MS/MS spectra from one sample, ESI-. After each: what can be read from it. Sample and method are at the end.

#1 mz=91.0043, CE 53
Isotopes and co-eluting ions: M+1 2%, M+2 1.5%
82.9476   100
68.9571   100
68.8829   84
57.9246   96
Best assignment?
Likely inorganic or metal-containing ion. (p = 0.65). It comes off at 823 s.

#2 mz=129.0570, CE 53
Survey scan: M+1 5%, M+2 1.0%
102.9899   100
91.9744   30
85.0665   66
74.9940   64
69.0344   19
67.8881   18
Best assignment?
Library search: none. No confident formula. It comes off at 919 s.

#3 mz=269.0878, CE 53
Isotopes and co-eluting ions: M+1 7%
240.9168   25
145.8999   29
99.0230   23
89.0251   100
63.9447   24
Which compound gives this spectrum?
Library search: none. Formula candidates: C9H17O9-, score 0.22; C10H13N4O5-, score 0.10; C10H21O4S2-, score 0.10. Mass differences fit C6H12O6 to 89.0251. It comes off at 929 s.

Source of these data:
Species: Rattus norvegicus
Instrument: Thermo Q Exactive Orbitrap
Sample: time: 3 weeks treatment; health: chronic social isolation (depression model); dose: 15 mg/kg/day; treatment: fluoxetine; material: serum; group: Chronic social isolation
Study: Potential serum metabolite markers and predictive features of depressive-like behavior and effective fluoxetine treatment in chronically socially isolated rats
